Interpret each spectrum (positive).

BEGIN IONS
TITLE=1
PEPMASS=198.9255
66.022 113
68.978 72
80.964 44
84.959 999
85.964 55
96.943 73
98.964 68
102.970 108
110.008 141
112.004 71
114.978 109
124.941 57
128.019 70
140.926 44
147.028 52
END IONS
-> Likely inorganic or metal-containing ion. This scan alone may not settle the call. Eluted at 42 s.

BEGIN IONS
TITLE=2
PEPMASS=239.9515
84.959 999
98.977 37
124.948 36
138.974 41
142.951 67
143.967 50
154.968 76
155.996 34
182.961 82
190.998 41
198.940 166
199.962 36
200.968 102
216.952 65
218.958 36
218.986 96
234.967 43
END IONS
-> Likely inorganic or metal-containing ion. Eluted at 43 s.

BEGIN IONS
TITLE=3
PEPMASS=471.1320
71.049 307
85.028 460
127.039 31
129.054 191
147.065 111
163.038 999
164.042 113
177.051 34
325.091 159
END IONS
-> Likely metal adduct ion. Eluted at 357 s.

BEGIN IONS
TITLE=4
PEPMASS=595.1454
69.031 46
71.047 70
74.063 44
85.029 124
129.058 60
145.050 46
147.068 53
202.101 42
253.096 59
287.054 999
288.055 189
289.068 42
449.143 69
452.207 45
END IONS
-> [M+H]+ of C30H26O13; a weak lead is Tiliroside, O=C(C=Cc1ccc(O)cc1)OCC1OC(Oc2c(-c3ccc(O)cc3)oc3cc(O)cc(O)c3c2=O)C(O)C(O)C1O or something close to it. Class: Flavonoids. Eluted at 373 s.
Possible structures for C30H26O13 [M+H]+ (probability): Tiliroside, O=C(C=Cc1ccc(O)cc1)OCC1OC(Oc2c(-c3ccc(O)cc3)oc3cc(O)cc(O)c3c2=O)C(O)C(O)C1O (0.38) | other (0.62)
Peak assignments: 287.054 C15H11O6+ | 145.050 C6H9O4+ | 85.029 C4H5O2+

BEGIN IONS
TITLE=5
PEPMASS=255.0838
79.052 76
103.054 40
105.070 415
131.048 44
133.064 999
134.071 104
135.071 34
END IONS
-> Ion formula probably C12H15O6+. Eluted at 374 s.
Peak assignments: 133.064 C9H9O+ | 131.048 C9H7O+ | 105.070 C8H9+ | 103.054 C8H7+ | 79.052 C6H7+

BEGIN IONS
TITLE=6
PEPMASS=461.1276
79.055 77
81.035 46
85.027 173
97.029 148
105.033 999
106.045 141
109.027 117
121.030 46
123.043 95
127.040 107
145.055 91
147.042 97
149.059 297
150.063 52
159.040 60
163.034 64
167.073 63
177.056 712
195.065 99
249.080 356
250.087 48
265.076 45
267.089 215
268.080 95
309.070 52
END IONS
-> Ion C19H25O13+, likely [M+H]+ of C19H24O13; structure open. Eluted at 385 s.
Peak assignments: 267.089 C13H15O6+ | 195.065 C10H11O4+ | 177.056 C10H9O3+ | 149.059 C9H9O2+ | 127.040 C6H7O3+ | 123.043 C7H7O2+ | 121.030 C7H5O2+ | 109.027 C6H5O2+ | 105.033 C7H5O+ | 97.029 C5H5O2+ | 85.027 C4H5O2+ | 81.035 C5H5O+ | 79.055 C6H7+

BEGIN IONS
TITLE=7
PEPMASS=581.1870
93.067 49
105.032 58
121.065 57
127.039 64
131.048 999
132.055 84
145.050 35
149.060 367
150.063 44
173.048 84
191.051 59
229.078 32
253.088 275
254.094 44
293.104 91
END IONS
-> Ion formula probably C27H33O14+. Eluted at 392 s.
Peak assignments: 293.104 C15H17O6+ | 253.088 C16H13O3+ | 149.060 C9H9O2+ | 131.048 C9H7O+ | 127.039 C6H7O3+ | 121.065 C8H9O+ | 105.032 C7H5O+

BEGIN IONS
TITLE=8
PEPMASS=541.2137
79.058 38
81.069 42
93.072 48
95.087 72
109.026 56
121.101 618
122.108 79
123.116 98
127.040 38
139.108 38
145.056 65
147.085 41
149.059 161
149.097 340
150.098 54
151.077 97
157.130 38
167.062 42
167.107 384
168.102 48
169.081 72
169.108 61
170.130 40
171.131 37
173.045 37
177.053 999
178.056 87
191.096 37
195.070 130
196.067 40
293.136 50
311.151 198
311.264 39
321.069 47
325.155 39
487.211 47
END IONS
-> Ion formula probably C22H37O15+. This ion alone may not settle the call. Eluted at 411 s.
Peak assignments: 321.069 C8H17O13+ | 311.151 C16H23O6+ | 293.136 C16H21O5+ | 177.053 C10H9O3+ | 167.107 C10H15O2+ | 151.077 C9H11O2+ | 149.097 C10H13O+ | 149.059 C9H9O2+ | 123.116 C9H15+ | 121.101 C9H13+ | 81.069 C6H9+

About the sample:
Source: Eremophila caperata
Acquired on: micrOTOF-Q II
Material: leaf extract
Phylogenetic clade: h
Setting: eremean
Dataset: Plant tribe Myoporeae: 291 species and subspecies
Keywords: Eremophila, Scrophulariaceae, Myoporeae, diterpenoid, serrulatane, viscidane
